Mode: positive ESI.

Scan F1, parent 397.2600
69.0703/15 = C5H9+
79.0545/15 = C6H7+
81.0701/32 = C6H9+
83.0858/16 = C6H11+
85.0650/21 = C5H9O+
93.0700/24 = C7H9+
95.0856/28 = C7H11+
99.0805/18 = C6H11O+
105.0699/16 = C8H9+
107.0856/25 = C8H11+
109.1013/14 = C8H13+
119.0856/22 = C9H11+
121.1012/19
125.0961/16 = C8H13O+
126.0914/14
131.0858/22 = C10H11+
133.1012/27 = C10H13+
135.0805/15 = C9H11O+
145.1013/18 = C11H13+
147.1168/20 = C11H15+
157.1013/14 = C12H13+
159.1169/17 = C12H15+
173.1328/14 = C13H17+
272.1277/100
325.1796/14
325.2160/16 = C22H29O2+ (loss of H8O4)
343.2272/16 = C22H31O3+ (loss of 3 H2O)
361.2388/14 = C22H33O4+ (loss of 2 H2O)
Annotation: Ion formula probably C22H37O6+. Another ion of the same compound would help confirm this. Confidence 0.82. Retention 216 s.

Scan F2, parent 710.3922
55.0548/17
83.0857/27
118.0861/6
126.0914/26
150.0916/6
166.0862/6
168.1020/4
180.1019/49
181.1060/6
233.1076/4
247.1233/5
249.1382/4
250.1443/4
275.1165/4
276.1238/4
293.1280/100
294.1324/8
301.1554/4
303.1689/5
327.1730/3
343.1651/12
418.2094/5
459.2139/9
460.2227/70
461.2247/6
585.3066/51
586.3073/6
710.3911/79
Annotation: Low-mass fragments fit 118.0861 C5H12NO2+, 83.0857 C6H11+, 55.0548 C4H7+. Retention 220 s.

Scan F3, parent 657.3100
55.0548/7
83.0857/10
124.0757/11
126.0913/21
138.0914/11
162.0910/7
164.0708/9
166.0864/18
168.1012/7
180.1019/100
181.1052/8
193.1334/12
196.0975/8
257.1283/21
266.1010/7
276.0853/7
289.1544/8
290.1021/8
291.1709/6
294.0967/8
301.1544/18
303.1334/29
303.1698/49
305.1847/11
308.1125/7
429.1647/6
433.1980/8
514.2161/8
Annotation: Low-mass fragments fit 83.0857 C6H11+, 55.0548 C4H7+. Retention 218 s.

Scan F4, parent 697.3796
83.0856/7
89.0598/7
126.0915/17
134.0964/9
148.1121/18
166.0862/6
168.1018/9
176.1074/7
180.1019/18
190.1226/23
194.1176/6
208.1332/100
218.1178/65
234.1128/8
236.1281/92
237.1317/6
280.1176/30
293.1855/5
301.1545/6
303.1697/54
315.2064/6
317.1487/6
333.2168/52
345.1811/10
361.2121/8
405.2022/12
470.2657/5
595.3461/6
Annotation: Low-mass fragments fit 148.1121 C10H14N+, 134.0964 C9H12N+, 89.0598 C4H9O2+, 83.0856 C6H11+. Retention 218 s.

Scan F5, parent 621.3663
55.0548/9 = C4H7+
83.0857/16 = C6H11+
108.0808/2
126.0914/20 = C7H12NO+
134.0966/4
158.0967/3
160.1120/3
166.0863/4 = C9H12NO2+
168.1021/2
178.0863/4 = C10H12NO2+
180.1019/14 = C10H14NO2+
192.1017/4 = C11H14NO2+
204.1020/33 = C12H14NO2+
206.1175/7 = C12H16NO2+
298.1669/6
301.1547/3
303.1690/4 = C17H23N2O3+
311.1747/10 = C19H23N2O2+
329.1863/4
353.1854/4
369.1809/5 = C21H25N2O4+
370.1873/8
371.1967/100 = C21H27N2O4+
372.1996/7
496.2805/61 = C28H38N3O5+
497.2840/7
621.3650/73 = precursor
Annotation: Ion formula probably C35H49N4O6+. Confidence 0.56. Retention 215 s.

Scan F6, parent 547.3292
55.0548/7 = C4H7+
70.0651/2
83.0857/10 = C6H11+
89.0598/20
95.0853/3
109.1007/2
125.0957/2
126.0914/13 = C7H12NO+
133.0860/11
160.0760/6 = C10H10NO+
168.1021/3
177.1120/2
180.1020/23 = C10H14NO2+
181.1066/3
210.1116/4 = C11H16NO3+
225.1392/9 = C15H17N2+
239.1543/3
255.1493/4
271.1436/8 = C16H19N2O2+
272.1517/32 = C16H20N2O2+•
273.1546/3
283.1440/4
297.1591/33 = C18H21N2O2+
298.1670/100 = C18H22N2O2+•
299.1713/11
303.1696/3
422.2442/44 = C25H32N3O3+
423.2501/9
Annotation: Ion formula probably C32H43N4O4+. This scan alone may not settle the call. Confidence 0.71. Retention 212 s.

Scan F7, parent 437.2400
55.0547/3 = C4H7+
69.0702/3 = C5H9+
81.0701/6 = C6H9+
83.0858/6 = C6H11+
85.0649/4 = C5H9O+
93.0699/5 = C7H9+
95.0856/6 = C7H11+
97.0649/3 = C6H9O+
105.0700/3 = C8H9+
107.0855/7 = C8H11+
109.1013/3 = C8H13+
119.0855/5 = C9H11+
121.1012/5
126.0913/6
130.0652/24
133.1012/5 = C10H13+
145.1013/5 = C11H13+
147.1170/4 = C11H15+
149.0962/5 = C10H13O+
159.1172/4 = C12H15+
168.1019/3
180.1020/11
251.1180/10
252.1216/3
255.1495/7
311.1384/8
312.1426/3
437.2361/100 = precursor
Annotation: Likely formula C20H36O10 ([M+H]+, ion C20H37O10+). This scan alone may not settle the call. Confidence 0.71. Retention 220 s.

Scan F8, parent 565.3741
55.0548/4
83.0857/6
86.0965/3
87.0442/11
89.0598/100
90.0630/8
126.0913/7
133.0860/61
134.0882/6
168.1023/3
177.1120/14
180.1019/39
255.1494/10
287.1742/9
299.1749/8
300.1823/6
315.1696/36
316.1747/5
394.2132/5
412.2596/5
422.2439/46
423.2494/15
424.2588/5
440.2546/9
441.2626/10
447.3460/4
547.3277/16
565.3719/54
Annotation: Low-mass fragments fit 89.0598 C4H9O2+, 87.0442 C4H7O2+, 83.0857 C6H11+. Retention 209 s.

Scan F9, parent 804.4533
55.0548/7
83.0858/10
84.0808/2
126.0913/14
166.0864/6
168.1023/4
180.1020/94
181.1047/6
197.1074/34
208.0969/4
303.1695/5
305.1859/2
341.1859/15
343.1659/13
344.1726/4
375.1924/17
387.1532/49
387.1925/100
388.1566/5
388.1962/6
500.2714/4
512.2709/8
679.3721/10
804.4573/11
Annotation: Low-mass fragments fit 83.0858 C6H11+, 55.0548 C4H7+. Retention 218 s.

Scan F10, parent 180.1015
55.0184/1 = C3H3O+
56.9653/13
81.0701/1 = C6H9+ (loss of C4H5NO2)
91.0545/2 = C7H7+ (loss of C3H7NO2)
93.0698/1 = C7H9+ (loss of C3H5NO2)
97.9914/5
105.0699/1 = C8H9+ (loss of C2H5NO2)
107.0855/1 = C8H11+ (loss of C2H3NO2)
110.0965/2 = C7H12N+ (loss of C3H2O2)
116.0020/5
119.0493/1 = C8H7O+ (loss of C2H7NO)
119.0857/2 = C9H11+ (loss of CH3NO2)
120.0520/1
120.0808/11 = C8H10N+ (loss of C2H4O2)
121.0649/4 = C8H9O+ (loss of C2H5NO)
121.0887/7
121.1015/1
122.0965/2 = C8H12N+ (loss of C2H2O2)
124.0396/2 = C6H6NO2+ (loss of C4H8)
133.1012/1
134.0963/2 = C9H12N+ (loss of CH2O2)
135.0803/2 = C9H11O+ (loss of CH3NO)
136.1122/3 = C9H14N+ (loss of CO2)
138.0914/11 = C8H12NO+ (loss of C2H2O)
147.0439/1
162.0914/6 = C10H12NO+ (loss of H2O)
163.0751/1 = C10H11O2+ (loss of NH3)
180.1020/100 = precursor
Annotation: The ion is C10H14NO2+. May be an in-source fragment. Confidence 0.99. Retention 212 s.

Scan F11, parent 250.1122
69.0702/15 = C5H9+
86.0966/9 = C5H12N+
91.0544/5 = C7H7+
120.0810/3
132.1019/4
134.0461/4
165.0231/2
182.0496/100 = C6H8N5S+ (loss of C5H8)
194.0495/14 = C7H8N5S+ (loss of C4H8)
250.1121/53 = precursor
Annotation: [M+H]+ of C11H15N5S; best candidate, uncertain: N-(3-methylbut-2-enyl)-2-methylsulfanyl-7H-purin-6-amine, CSc1nc(NCC=C(C)C)c2[nH]cnc2n1. Confidence 0.60. Retention 216 s.
Possible structures for C11H15N5S [M+H]+ (probability): N-(3-methylbut-2-enyl)-2-methylsulfanyl-7H-purin-6-amine, CSc1nc(NCC=C(C)C)c2[nH]cnc2n1: 0.60; other: 0.40

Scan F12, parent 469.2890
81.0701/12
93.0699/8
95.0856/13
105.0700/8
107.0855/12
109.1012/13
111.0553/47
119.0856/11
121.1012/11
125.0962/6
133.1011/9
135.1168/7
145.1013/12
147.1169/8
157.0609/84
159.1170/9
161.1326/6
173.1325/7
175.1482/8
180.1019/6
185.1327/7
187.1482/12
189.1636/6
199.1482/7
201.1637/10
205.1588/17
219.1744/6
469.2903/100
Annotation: Low-mass fragments fit 173.1325 C13H17+, 161.1326 C12H17+, 159.1170 C12H15+, 147.1169 C11H15+, 145.1013 C11H13+, 135.1168 C10H15+, 133.1011 C10H13+, 119.0856 C9H11+, 111.0553 C5H7N2O+, 109.1012 C8H13+, 107.0855 C8H11+, 105.0700 C8H9+, 95.0856 C7H11+, 93.0699 C7H9+, 81.0701 C6H9+. Retention 212 s.

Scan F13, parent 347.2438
67.0546/16 = C5H7+
69.0702/9 = C5H9+
81.0700/30 = C6H9+
83.0857/13 = C6H11+
91.0543/9 = C7H7+
93.0699/15 = C7H9+
95.0855/26 = C7H11+
105.0699/10 = C8H9+
107.0855/17 = C8H11+
109.1012/18 = C8H13+
119.0855/13 = C9H11+
121.1012/22
131.0856/10 = C10H11+
133.1011/19 = C10H13+
135.1168/10 = C10H15+
139.1116/8 = C9H15O+
145.1012/11 = C11H13+
147.1167/14 = C11H15+
149.0962/11 = C10H13O+
153.0910/11 = C9H13O2+
159.1167/11 = C12H15+
167.1066/11 = C10H15O2+
180.1019/50
240.0540/14
257.1901/13 = C18H25O+ (loss of H10O5)
265.2161/9 = C17H29O2+ (loss of CH6O4)
275.2003/74 = C18H27O2+ (loss of H8O4)
293.2107/100 = C18H29O3+ (loss of 3 H2O)
Annotation: Likely formula C18H34O6 ([M+H]+, ion C18H35O6+). Likely class: Fatty Acyls. Confidence 0.99. Retention 220 s.
Possible structures for C18H34O6 [M+H]+ (probability): Phloionic acid, O=C(O)CCCCCCCC(O)C(O)CCCCCCCC(=O)O: 0.30; other: 0.70

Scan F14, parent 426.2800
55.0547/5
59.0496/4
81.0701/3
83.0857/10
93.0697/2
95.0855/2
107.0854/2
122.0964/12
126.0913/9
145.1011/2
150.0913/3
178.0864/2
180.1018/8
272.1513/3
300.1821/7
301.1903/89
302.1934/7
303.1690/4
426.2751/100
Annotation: Low-mass fragments fit 122.0964 C8H12N+, 83.0857 C6H11+, 55.0547 C4H7+. Retention 214 s.

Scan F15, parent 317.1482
81.0701/6 = C6H9+
93.0700/4 = C7H9+
95.0855/6 = C7H11+
105.0699/4
107.0857/5 = C8H11+
119.0856/4
121.1013/4
133.1015/4
134.0599/4 = C8H8NO+
137.0601/4
152.0708/7 = C8H10NO2+
192.1017/5 = C11H14NO2+
199.1481/4
229.1337/100 = C14H17N2O+ (loss of C3H4O3)
230.1375/4
235.1693/6
243.1494/5 = C15H19N2O+ (loss of C2H2O3)
245.1531/4
255.1491/13 = C16H19N2O+ (loss of CH2O3)
257.1283/46 = C15H17N2O2+ (loss of C2H4O2)
263.1635/15
271.1439/42 = C16H19N2O2+ (loss of CH2O2)
281.1735/5
281.2254/6
289.1543/58 = C16H21N2O3+ (loss of CO)
299.1383/37 = C17H19N2O3+ (loss of H2O)
299.2349/9
317.1464/14 = precursor
Annotation: Likely formula C17H20N2O4 ([M+H]+, ion C17H21N2O4+). Likely class: Tetrapyrroles and derivatives. Confidence 0.83. Retention 219 s.
Possible structures for C17H20N2O4 [M+H]+ (probability): CCC1=C(C)C(=O)NC1=Cc1[nH]c(C=O)c(CCC(=O)O)c1C (in silico): 0.11; CCC1=C(C)C(=Cc2[nH]c(C=O)c(CCC(=O)O)c2C)NC1=O (in silico): 0.05; other: 0.84

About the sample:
Sample origin: Homo sapiens
Mass spectrometer: Q Exactive
Extract: ethanol-water (9:1)
Material: feces
Clinical group: healthy
Method: C18 positive ESI, Q Exactive
Data set: Amerindians UrbanizationGradient
